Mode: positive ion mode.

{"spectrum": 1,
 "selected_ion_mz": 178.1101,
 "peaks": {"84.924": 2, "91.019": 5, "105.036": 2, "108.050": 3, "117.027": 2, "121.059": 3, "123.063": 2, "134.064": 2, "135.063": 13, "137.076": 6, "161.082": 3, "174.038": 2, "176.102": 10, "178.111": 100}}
Mass differences fit NH3 to 161.082. By mass alone: 161.082 C8H9N4+. tR 19 s.

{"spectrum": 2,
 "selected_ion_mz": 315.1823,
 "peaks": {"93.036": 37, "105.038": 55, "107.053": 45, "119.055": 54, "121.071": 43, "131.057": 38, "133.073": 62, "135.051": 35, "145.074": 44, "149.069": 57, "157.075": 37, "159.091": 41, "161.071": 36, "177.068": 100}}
No confident match or formula. tR 285 s.

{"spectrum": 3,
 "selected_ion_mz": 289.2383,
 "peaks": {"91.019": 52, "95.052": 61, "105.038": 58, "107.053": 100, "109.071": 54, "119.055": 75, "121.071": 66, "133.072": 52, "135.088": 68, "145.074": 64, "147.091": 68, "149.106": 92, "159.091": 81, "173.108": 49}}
By mass alone: 173.108 C11H13N2+. tR 312 s.

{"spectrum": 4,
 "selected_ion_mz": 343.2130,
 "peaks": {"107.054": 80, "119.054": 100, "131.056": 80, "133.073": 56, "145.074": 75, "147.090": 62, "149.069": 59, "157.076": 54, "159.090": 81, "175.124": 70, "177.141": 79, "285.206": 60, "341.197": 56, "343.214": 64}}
By mass alone: 157.076 C10H9N2+. tR 345 s.

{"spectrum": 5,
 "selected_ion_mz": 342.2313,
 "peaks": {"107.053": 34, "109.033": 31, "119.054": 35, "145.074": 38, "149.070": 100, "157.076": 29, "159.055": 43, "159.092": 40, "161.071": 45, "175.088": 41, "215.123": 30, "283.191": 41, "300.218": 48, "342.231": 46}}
No confident match or formula. tR 405 s.

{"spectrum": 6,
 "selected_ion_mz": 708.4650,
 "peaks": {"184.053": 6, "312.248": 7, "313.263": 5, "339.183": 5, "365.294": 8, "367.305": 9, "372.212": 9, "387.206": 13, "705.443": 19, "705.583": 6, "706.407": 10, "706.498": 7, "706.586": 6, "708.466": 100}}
No annotation. tR 504 s.

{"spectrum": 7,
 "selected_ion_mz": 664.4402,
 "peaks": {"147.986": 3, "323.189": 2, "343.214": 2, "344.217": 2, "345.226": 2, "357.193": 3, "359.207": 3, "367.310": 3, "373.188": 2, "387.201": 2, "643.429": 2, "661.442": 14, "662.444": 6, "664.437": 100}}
Unknown. tR 506 s.

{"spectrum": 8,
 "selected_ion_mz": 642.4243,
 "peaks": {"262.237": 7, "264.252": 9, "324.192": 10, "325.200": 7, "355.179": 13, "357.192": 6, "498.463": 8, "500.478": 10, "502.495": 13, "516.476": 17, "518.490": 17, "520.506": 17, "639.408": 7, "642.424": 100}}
No annotation. tR 508 s.

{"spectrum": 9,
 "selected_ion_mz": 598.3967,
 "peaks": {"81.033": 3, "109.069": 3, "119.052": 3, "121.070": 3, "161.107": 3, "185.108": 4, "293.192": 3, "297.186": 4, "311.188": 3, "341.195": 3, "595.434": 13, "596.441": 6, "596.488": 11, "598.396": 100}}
By mass alone: 161.107 C10H13N2+, 81.033 C5H5O+. tR 512 s.

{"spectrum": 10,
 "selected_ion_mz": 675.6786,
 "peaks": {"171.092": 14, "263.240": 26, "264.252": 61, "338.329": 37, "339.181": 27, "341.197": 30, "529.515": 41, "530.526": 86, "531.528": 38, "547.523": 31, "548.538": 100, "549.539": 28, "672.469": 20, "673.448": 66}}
By mass alone: 171.092 C11H11N2+. tR 526 s.

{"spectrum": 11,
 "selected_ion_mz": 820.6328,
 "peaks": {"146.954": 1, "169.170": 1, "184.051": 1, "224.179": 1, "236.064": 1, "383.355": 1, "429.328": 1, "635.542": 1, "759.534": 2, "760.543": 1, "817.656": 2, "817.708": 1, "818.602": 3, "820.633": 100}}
By mass alone: 169.170 C10H21N2+. tR 650 s.

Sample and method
Source: Sarcophyton trocheliophorum
Instrument: maXis
Method: C18 reverse phase, ESI positive, maXis
Material: soft coral tissue, dried
Extract: dichloromethane-methanol (1:1)
Latitude and longitude as deposited: 7.08 N, 134.26 E
Dataset: Sarcophyton coral samples from Palau
